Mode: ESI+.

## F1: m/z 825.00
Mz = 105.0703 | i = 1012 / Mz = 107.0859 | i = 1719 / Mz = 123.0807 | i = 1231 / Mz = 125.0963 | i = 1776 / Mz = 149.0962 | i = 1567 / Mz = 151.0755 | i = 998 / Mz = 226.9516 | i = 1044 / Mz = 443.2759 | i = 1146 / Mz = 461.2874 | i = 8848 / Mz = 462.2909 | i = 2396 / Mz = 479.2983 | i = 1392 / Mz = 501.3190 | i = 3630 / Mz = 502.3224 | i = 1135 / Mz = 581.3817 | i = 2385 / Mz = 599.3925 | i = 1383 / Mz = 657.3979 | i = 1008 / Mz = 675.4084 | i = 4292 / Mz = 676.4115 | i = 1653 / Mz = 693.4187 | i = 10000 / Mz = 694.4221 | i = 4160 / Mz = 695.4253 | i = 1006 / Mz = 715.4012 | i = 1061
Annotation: Fragments with one fitting formula: 149.0962 C10H13O+, 125.0963 C8H13O+, 123.0807 C8H11O+, 107.0859 C8H11+, 105.0703 C8H9+. No confident formula. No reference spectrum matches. tR 10.0 min.

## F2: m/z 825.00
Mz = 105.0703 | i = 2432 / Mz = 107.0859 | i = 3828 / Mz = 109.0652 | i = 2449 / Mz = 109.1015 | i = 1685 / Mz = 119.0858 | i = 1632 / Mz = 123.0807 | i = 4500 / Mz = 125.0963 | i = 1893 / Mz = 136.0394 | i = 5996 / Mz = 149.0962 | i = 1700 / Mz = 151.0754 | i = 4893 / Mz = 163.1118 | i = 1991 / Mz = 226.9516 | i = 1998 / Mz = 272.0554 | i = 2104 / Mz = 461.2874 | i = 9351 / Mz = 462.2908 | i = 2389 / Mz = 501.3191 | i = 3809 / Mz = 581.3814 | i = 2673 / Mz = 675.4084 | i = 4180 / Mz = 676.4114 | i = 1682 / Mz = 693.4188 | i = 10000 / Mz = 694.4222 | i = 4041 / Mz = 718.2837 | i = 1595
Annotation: Fragments with one fitting formula: 163.1118 C11H15O+, 149.0962 C10H13O+, 125.0963 C8H13O+, 123.0807 C8H11O+, 119.0858 C9H11+, 109.1015 C8H13+, 109.0652 C7H9O+, 107.0859 C8H11+, 105.0703 C8H9+. No confident formula. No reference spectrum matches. tR 10.0 min.

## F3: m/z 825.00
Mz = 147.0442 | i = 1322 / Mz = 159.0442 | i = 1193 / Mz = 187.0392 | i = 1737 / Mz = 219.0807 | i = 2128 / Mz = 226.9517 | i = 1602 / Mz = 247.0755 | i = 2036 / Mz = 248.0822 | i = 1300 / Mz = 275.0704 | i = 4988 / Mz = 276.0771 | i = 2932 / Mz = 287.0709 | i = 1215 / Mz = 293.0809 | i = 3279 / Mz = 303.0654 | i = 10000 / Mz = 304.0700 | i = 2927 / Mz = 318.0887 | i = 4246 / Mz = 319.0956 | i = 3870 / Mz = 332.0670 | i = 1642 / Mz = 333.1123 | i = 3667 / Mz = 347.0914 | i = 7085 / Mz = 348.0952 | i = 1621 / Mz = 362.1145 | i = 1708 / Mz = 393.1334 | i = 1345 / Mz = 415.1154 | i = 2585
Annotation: No confident formula. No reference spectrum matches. tR 10.1 min.

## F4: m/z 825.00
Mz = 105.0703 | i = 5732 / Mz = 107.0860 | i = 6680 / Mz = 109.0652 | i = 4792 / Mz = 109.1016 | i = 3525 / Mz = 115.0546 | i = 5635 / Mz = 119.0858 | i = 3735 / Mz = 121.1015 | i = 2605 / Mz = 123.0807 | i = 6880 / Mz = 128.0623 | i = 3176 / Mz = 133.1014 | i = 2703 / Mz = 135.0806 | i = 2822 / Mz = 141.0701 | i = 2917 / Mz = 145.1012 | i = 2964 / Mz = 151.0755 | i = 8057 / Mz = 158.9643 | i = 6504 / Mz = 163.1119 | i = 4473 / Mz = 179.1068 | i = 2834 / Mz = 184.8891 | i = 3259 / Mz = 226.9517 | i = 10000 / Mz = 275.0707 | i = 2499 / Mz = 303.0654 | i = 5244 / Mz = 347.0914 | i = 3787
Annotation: Fragments with one fitting formula: 163.1119 C11H15O+, 145.1012 C11H13+, 141.0701 C11H9+, 135.0806 C9H11O+, 133.1014 C10H13+, 123.0807 C8H11O+, 121.1015 C9H13+, 119.0858 C9H11+, 115.0546 C9H7+, 109.1016 C8H13+, 109.0652 C7H9O+, 107.0860 C8H11+, 105.0703 C8H9+. No confident formula. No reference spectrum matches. tR 10.1 min.

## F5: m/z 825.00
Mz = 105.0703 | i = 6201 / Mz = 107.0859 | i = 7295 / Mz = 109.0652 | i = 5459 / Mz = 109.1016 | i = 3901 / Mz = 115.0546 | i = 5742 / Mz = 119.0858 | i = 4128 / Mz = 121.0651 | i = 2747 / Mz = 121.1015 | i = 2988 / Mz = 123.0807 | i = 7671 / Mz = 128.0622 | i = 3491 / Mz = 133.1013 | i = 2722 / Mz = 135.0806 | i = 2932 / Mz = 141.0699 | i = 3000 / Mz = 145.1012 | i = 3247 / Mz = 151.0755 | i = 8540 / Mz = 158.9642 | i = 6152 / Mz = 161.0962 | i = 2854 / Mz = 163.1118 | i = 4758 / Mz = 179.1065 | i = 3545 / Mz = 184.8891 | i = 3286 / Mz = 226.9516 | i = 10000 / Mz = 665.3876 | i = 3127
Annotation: Fragments with one fitting formula: 163.1118 C11H15O+, 145.1012 C11H13+, 141.0699 C11H9+, 135.0806 C9H11O+, 133.1013 C10H13+, 123.0807 C8H11O+, 121.1015 C9H13+, 121.0651 C8H9O+, 119.0858 C9H11+, 115.0546 C9H7+, 109.1016 C8H13+, 109.0652 C7H9O+, 107.0859 C8H11+, 105.0703 C8H9+. No confident formula. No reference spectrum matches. tR 10.1 min.

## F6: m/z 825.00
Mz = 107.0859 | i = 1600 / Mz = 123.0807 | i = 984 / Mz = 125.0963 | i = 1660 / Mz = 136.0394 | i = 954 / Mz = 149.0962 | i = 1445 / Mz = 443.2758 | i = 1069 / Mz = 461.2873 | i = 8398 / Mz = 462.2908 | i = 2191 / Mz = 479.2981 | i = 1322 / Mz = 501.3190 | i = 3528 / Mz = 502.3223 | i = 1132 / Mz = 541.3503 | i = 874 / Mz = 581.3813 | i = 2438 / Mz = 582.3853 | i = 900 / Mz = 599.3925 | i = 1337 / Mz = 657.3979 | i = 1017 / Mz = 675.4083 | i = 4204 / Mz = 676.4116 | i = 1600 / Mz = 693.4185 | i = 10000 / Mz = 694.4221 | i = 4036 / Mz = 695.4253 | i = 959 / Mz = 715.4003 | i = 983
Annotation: Fragments with one fitting formula: 149.0962 C10H13O+, 125.0963 C8H13O+, 123.0807 C8H11O+, 107.0859 C8H11+. No confident formula. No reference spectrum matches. tR 10.0 min.

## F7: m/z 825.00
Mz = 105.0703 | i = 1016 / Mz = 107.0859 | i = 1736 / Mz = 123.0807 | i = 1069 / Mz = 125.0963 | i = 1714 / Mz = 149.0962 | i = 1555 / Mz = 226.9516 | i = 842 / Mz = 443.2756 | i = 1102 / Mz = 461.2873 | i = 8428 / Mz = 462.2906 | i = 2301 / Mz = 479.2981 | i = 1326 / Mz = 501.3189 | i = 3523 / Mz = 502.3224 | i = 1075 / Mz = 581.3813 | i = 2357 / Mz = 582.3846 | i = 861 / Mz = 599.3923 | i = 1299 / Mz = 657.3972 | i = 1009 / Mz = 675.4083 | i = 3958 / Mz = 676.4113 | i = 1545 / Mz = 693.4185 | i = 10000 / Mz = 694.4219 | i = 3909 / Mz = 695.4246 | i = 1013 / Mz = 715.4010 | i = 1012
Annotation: Fragments with one fitting formula: 149.0962 C10H13O+, 125.0963 C8H13O+, 123.0807 C8H11O+, 107.0859 C8H11+, 105.0703 C8H9+. No confident formula. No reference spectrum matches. tR 10.0 min.

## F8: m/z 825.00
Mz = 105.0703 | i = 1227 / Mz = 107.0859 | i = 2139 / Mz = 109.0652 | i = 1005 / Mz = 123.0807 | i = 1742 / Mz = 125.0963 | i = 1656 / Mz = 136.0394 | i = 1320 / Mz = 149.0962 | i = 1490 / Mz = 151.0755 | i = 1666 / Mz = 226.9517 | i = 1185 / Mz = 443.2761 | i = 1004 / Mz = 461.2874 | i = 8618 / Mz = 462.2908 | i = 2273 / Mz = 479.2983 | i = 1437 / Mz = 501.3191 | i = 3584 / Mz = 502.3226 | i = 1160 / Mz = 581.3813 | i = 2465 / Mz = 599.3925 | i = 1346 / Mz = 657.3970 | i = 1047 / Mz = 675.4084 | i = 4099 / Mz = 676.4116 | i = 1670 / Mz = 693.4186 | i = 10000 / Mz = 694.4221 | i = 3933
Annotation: Fragments with one fitting formula: 149.0962 C10H13O+, 125.0963 C8H13O+, 123.0807 C8H11O+, 109.0652 C7H9O+, 107.0859 C8H11+, 105.0703 C8H9+. No confident formula. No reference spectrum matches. tR 10.0 min.

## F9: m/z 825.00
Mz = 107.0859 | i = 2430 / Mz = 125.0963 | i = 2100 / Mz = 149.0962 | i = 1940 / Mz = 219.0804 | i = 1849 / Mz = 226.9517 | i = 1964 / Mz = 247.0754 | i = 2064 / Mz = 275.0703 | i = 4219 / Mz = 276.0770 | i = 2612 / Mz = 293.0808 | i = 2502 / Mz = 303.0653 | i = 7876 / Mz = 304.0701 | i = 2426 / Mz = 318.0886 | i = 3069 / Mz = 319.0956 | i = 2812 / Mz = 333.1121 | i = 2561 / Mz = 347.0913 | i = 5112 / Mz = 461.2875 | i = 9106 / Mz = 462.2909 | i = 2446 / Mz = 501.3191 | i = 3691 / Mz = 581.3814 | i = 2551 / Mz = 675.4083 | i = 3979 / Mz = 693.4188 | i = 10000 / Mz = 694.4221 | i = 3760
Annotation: Fragments with one fitting formula: 149.0962 C10H13O+, 125.0963 C8H13O+, 107.0859 C8H11+. No confident formula. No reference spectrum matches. tR 10.0 min.

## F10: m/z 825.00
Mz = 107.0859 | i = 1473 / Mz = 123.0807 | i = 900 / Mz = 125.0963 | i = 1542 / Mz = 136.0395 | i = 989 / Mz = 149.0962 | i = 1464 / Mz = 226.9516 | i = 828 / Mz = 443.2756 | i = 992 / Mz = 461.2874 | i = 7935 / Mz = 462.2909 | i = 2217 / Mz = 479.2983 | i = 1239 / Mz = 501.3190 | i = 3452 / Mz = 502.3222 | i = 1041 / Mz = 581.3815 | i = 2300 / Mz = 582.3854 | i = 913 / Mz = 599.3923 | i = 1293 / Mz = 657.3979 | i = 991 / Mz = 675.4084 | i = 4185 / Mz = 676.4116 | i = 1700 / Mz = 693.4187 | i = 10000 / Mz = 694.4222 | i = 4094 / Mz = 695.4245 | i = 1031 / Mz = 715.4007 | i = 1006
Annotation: Fragments with one fitting formula: 149.0962 C10H13O+, 125.0963 C8H13O+, 123.0807 C8H11O+, 107.0859 C8H11+. No confident formula. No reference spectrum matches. tR 10.0 min.

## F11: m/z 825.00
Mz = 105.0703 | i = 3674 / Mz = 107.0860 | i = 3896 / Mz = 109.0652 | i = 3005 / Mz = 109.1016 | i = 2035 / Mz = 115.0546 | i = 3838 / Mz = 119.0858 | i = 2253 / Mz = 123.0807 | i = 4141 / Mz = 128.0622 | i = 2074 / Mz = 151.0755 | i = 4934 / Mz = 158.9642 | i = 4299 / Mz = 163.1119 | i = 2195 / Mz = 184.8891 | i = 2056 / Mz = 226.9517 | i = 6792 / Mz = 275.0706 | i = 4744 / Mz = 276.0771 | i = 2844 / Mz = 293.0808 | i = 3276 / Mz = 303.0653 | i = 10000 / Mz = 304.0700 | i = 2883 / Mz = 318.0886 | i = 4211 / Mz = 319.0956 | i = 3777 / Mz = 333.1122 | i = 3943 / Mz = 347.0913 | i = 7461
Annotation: Fragments with one fitting formula: 163.1119 C11H15O+, 123.0807 C8H11O+, 119.0858 C9H11+, 115.0546 C9H7+, 109.1016 C8H13+, 109.0652 C7H9O+, 107.0860 C8H11+, 105.0703 C8H9+. No confident formula. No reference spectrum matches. tR 10.1 min.

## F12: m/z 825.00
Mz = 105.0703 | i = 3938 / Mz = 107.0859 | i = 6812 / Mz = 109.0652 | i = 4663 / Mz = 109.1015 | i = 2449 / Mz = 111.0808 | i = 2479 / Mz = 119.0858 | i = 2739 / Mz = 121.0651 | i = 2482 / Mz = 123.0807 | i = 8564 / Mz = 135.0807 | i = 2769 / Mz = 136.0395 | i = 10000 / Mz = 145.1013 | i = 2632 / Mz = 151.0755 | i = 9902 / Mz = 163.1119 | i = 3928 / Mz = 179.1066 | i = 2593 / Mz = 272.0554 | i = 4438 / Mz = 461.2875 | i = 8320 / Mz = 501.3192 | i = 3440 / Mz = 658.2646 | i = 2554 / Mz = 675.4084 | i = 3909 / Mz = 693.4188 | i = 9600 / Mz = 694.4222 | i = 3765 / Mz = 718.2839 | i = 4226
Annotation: Fragments with one fitting formula: 163.1119 C11H15O+, 145.1013 C11H13+, 135.0807 C9H11O+, 123.0807 C8H11O+, 121.0651 C8H9O+, 119.0858 C9H11+, 111.0808 C7H11O+, 109.1015 C8H13+, 109.0652 C7H9O+, 107.0859 C8H11+, 105.0703 C8H9+. No confident formula. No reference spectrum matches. tR 10.0 min.

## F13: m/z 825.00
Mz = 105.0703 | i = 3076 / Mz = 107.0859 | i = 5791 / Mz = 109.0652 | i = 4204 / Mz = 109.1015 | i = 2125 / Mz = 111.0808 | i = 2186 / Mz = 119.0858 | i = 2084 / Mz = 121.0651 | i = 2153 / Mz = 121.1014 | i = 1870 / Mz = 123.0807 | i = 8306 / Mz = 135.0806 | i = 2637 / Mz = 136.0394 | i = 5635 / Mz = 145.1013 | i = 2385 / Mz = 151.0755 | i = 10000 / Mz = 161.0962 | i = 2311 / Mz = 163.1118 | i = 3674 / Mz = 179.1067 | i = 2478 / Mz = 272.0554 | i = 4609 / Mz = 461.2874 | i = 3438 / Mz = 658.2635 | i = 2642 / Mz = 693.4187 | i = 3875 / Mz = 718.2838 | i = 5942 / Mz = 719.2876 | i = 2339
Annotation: Fragments with one fitting formula: 163.1118 C11H15O+, 145.1013 C11H13+, 135.0806 C9H11O+, 123.0807 C8H11O+, 121.1014 C9H13+, 121.0651 C8H9O+, 119.0858 C9H11+, 111.0808 C7H11O+, 109.1015 C8H13+, 109.0652 C7H9O+, 107.0859 C8H11+, 105.0703 C8H9+. No confident formula. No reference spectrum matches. tR 10.0 min.

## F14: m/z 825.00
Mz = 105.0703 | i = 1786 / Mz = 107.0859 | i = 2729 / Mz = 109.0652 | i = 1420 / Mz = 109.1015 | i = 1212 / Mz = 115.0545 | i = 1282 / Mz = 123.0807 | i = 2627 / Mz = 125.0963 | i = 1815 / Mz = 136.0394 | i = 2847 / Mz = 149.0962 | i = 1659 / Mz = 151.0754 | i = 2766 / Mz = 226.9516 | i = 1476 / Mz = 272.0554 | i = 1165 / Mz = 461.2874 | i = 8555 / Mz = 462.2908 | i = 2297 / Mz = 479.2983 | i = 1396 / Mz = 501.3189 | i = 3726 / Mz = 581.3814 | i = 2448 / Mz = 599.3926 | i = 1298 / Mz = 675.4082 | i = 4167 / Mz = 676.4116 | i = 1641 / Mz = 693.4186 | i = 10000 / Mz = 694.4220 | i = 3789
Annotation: Fragments with one fitting formula: 149.0962 C10H13O+, 125.0963 C8H13O+, 123.0807 C8H11O+, 115.0545 C9H7+, 109.1015 C8H13+, 109.0652 C7H9O+, 107.0859 C8H11+, 105.0703 C8H9+. No confident formula. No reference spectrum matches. tR 10.0 min.

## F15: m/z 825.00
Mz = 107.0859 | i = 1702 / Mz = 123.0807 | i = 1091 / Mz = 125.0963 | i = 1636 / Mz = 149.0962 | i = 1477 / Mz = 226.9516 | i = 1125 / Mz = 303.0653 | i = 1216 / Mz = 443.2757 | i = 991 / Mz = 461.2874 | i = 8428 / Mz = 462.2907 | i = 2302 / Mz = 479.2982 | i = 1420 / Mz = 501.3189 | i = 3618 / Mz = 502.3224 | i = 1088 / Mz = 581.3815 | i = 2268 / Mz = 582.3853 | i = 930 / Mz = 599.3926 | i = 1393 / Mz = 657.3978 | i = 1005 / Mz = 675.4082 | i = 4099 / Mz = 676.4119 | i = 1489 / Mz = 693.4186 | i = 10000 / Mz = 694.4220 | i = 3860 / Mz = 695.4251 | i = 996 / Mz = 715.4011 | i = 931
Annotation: Fragments with one fitting formula: 149.0962 C10H13O+, 125.0963 C8H13O+, 123.0807 C8H11O+, 107.0859 C8H11+. No confident formula. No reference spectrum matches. tR 10.0 min.

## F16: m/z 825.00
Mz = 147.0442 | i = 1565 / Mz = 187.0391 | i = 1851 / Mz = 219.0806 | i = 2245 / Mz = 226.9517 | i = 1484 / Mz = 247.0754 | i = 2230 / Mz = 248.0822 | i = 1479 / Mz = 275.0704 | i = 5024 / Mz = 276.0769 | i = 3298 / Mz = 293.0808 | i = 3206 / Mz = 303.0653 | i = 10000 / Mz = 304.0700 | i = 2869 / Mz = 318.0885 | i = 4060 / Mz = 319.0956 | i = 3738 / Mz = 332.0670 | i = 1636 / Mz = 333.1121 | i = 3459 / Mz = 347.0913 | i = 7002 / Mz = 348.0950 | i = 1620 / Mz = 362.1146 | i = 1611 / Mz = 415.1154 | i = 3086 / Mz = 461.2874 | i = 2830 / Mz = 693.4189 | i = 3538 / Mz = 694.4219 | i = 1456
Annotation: No confident formula. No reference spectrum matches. tR 10.1 min.

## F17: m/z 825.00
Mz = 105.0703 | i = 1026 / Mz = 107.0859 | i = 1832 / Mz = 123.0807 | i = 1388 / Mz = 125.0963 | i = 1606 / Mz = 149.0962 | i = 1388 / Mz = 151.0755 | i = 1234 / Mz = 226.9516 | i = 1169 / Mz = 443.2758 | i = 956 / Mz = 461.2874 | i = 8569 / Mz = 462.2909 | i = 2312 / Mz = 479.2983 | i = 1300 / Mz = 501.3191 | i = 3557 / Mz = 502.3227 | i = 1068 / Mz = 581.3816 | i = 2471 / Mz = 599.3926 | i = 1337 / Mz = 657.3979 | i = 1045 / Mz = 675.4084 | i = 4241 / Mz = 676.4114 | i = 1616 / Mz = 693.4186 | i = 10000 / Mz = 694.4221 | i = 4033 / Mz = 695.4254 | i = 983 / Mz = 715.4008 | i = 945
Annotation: Fragments with one fitting formula: 149.0962 C10H13O+, 125.0963 C8H13O+, 123.0807 C8H11O+, 107.0859 C8H11+, 105.0703 C8H9+. No confident formula. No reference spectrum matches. tR 10.0 min.

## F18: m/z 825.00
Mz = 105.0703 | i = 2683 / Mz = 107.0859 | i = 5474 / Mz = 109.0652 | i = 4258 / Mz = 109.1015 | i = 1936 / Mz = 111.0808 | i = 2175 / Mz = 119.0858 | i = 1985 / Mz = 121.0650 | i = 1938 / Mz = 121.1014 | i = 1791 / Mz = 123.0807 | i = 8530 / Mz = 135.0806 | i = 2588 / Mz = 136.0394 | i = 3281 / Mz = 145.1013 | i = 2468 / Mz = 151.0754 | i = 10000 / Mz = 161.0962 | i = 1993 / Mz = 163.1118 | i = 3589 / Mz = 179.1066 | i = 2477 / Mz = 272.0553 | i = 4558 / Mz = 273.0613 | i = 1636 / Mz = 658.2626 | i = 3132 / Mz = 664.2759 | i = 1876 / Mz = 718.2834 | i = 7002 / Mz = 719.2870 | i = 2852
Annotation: Fragments with one fitting formula: 163.1118 C11H15O+, 145.1013 C11H13+, 135.0806 C9H11O+, 123.0807 C8H11O+, 121.1014 C9H13+, 121.0650 C8H9O+, 119.0858 C9H11+, 111.0808 C7H11O+, 109.1015 C8H13+, 109.0652 C7H9O+, 107.0859 C8H11+, 105.0703 C8H9+. No confident formula. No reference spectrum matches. tR 10.0 min.

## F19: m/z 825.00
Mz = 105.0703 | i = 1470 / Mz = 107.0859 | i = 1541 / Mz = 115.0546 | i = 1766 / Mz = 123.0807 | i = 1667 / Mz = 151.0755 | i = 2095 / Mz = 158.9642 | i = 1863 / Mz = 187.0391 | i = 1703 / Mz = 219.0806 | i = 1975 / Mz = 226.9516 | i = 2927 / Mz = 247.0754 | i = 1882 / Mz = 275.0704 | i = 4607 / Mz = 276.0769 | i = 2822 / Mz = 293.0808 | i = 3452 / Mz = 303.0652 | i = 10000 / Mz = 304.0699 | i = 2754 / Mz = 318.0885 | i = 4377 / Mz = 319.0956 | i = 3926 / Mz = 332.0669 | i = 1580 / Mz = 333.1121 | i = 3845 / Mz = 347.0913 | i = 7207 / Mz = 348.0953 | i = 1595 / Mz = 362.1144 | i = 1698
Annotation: Fragments with one fitting formula: 123.0807 C8H11O+, 115.0546 C9H7+, 107.0859 C8H11+, 105.0703 C8H9+. No confident formula. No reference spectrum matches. tR 10.1 min.

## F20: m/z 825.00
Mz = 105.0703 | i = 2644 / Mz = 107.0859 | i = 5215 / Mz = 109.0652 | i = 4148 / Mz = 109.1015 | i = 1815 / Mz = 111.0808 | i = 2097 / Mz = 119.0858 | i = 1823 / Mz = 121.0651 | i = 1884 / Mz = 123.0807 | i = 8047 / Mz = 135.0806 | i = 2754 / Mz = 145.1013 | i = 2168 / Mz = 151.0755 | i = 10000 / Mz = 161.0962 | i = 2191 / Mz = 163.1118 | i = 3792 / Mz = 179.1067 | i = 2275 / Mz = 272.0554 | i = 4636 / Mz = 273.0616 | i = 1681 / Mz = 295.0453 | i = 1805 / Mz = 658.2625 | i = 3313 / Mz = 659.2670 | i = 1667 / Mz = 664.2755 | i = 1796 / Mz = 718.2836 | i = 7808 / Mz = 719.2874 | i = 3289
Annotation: Fragments with one fitting formula: 163.1118 C11H15O+, 145.1013 C11H13+, 135.0806 C9H11O+, 123.0807 C8H11O+, 121.0651 C8H9O+, 119.0858 C9H11+, 111.0808 C7H11O+, 109.1015 C8H13+, 109.0652 C7H9O+, 107.0859 C8H11+, 105.0703 C8H9+. No confident formula. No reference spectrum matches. tR 10.0 min.

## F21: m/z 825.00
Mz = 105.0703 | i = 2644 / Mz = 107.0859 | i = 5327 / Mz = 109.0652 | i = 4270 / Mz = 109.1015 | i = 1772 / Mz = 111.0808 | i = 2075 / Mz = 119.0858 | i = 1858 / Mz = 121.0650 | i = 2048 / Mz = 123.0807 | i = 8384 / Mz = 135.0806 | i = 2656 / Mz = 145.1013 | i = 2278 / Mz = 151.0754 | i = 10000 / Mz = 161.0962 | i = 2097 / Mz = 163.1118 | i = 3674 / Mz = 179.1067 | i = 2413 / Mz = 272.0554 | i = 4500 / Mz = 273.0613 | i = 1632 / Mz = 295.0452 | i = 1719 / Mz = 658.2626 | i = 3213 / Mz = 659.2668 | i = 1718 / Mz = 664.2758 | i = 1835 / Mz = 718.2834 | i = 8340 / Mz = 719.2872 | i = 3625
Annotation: Fragments with one fitting formula: 163.1118 C11H15O+, 145.1013 C11H13+, 135.0806 C9H11O+, 123.0807 C8H11O+, 121.0650 C8H9O+, 119.0858 C9H11+, 111.0808 C7H11O+, 109.1015 C8H13+, 109.0652 C7H9O+, 107.0859 C8H11+, 105.0703 C8H9+. No confident formula. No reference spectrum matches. tR 10.0 min.

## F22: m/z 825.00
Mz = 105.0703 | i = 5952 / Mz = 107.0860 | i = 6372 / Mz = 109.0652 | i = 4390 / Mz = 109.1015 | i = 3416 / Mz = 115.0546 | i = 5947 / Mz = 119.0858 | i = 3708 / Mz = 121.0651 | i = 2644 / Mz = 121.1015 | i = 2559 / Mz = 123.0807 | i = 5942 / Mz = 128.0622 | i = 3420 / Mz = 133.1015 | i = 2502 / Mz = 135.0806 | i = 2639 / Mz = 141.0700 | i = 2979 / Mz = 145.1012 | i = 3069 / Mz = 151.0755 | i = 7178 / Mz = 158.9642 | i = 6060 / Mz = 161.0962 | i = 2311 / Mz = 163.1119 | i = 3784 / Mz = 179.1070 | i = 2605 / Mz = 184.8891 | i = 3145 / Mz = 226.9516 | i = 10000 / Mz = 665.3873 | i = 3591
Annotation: Fragments with one fitting formula: 163.1119 C11H15O+, 145.1012 C11H13+, 141.0700 C11H9+, 135.0806 C9H11O+, 133.1015 C10H13+, 123.0807 C8H11O+, 121.1015 C9H13+, 121.0651 C8H9O+, 119.0858 C9H11+, 115.0546 C9H7+, 109.1015 C8H13+, 109.0652 C7H9O+, 107.0860 C8H11+, 105.0703 C8H9+. No confident formula. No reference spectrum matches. tR 10.1 min.

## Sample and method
MS platform: Q Exactive HF
Preparation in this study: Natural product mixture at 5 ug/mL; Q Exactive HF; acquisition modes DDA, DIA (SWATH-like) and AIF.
Material: mixture of natural product standards
Run type: standard
Method: all-ion fragmentation (AIF), Q Exactive HF
Dose: 5 ug/mL
Study: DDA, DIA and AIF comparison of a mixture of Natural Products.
